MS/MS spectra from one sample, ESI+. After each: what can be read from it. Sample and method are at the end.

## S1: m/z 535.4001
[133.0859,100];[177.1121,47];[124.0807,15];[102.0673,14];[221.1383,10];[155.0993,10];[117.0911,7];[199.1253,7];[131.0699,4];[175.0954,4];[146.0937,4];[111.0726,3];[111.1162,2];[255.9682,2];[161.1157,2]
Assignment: By mass alone: 133.0859 C6H13O3+, 117.0911 C6H13O2+. Ranked ion formulas (unconfirmed): C32H55O6+, score 0.28. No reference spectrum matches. RT = 1422 s

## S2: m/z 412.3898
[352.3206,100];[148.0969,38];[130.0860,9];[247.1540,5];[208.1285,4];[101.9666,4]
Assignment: By mass alone: 148.0969 C6H14NO3+, 130.0860 C6H12NO2+. No formula scored well. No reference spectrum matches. RT = 1424 s

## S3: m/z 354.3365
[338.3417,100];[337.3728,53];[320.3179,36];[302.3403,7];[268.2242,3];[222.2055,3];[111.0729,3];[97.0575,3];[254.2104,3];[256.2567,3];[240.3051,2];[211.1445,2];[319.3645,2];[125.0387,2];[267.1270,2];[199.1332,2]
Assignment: Best ion formula, uncertain: C22H44NO2+. RT = 1426 s

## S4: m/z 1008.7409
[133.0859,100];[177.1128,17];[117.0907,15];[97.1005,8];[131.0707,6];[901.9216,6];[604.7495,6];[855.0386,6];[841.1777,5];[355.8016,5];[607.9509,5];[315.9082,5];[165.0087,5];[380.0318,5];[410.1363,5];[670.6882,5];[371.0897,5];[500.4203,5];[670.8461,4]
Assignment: C50H106NO18+; most likely C50H102O18 as [M+NH4]+. No structure assigned. RT = 1439 s.
Candidates for C50H102O18 [M+NH4]+, with the chance of each: CCCCCCCCCCCCCCCCOCCOCCOCCOCCOCCOCCOCCOCCOCCOCCOCCOCCOCCOCCOCCOCCOCCO 0.52; something else 0.48
Peaks: 177.1128 C8H17O4+; 133.0859 C6H13O3+; 131.0707 C6H11O3+; 117.0907 C6H13O2+; 97.1005 C7H13+

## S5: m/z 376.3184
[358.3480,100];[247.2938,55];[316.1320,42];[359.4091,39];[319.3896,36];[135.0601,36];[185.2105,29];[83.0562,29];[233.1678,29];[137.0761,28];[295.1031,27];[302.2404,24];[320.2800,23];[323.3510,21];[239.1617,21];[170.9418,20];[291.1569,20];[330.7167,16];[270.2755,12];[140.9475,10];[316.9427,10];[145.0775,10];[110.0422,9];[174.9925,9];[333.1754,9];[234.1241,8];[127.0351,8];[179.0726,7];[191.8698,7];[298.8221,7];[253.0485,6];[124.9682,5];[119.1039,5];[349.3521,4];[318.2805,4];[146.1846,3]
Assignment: Best ion formula, uncertain: C22H43NNaO2+. This ion alone may not settle the call. Some main peaks are unassigned, so the spectrum may be mixed. RT = 1444 s

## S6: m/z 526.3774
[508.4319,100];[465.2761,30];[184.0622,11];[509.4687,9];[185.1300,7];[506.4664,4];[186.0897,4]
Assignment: Best ion formula, uncertain: C26H55NO7P+. The selected precursor is its M+2 isotope peak. RT = 1448 s

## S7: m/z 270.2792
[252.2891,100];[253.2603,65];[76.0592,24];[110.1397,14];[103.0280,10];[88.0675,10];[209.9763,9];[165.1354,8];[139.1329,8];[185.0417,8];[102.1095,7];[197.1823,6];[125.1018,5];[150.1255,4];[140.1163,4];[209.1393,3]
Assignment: Best ion formula, uncertain: C17H36NO+. This scan alone may not settle the call. Some main peaks are unassigned, so the spectrum may be mixed. RT = 1451 s

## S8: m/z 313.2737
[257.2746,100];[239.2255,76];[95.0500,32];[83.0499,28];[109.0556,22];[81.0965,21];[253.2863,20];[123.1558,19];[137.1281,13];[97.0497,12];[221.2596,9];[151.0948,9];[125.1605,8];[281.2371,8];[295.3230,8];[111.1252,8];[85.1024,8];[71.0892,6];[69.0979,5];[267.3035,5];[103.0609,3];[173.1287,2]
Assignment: The ion is C19H37O3+. This scan alone may not settle the call. Some main peaks are unassigned, so the spectrum may be mixed. RT = 1453 s

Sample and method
Species: Homo sapiens
Instrument: LTQ Orbitrap Velos
Study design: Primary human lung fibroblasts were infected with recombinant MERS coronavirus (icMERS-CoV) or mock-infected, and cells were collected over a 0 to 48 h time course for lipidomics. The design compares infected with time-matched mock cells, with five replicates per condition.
Material: primary lung fibroblasts
Method: lipidomics LC-MS/MS, positive mode, HSS T3, LTQ Orbitrap Velos
Treatment: icMERS-CoV infection
Time: 12 h
Project: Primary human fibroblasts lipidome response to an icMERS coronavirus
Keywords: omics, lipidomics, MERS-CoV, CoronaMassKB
